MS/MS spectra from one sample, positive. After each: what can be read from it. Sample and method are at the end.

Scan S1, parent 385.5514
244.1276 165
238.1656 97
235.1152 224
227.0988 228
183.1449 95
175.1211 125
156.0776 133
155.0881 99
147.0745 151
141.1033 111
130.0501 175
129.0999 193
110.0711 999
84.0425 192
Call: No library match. No formula scored well. Retention 2.8 min.

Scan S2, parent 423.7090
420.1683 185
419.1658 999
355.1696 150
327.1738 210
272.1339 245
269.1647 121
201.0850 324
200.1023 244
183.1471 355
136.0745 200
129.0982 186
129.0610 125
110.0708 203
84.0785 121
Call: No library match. No formula scored well. Small ions: 84.0785 C5H10N+. Retention 2.8 min.

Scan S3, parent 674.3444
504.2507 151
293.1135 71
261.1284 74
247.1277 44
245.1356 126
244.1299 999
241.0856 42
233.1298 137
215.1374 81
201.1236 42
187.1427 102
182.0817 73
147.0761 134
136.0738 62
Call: Ion formula probably C32H48N7O9+. This scan alone may not settle the call. (p = 0.67). Retention 3.0 min.
Assigned peaks: m/z 233.1298 C18H17+; m/z 215.1374 C10H19N2O3+; m/z 187.1427 C9H19N2O2+; m/z 147.0761 C5H11N2O3+; m/z 136.0738 C8H10NO+
Structure candidates for C32H47N7O9 [M+H]+, most likely first: CC(N)C(=O)NC(C(=O)N1CCCC1C(=O)NC(Cc1ccc(O)cc1)C(=O)N1CCCC1C(=O)NC(CCC(N)=O)C(=O)O)C(C)C 0.22; none of these 0.78

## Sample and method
Source: Mus musculus
Mass spectrometer: maXis
Preparation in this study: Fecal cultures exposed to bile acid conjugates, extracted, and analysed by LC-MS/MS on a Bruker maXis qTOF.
Material: fecal culture
Treatment: Tyr-conjugated bile acid
Dose: 50 uM
Method: LC-MS maXis
Title: Fecul Cultures with Microbially Conjugated Bile Acids
Keywords: Bile acid
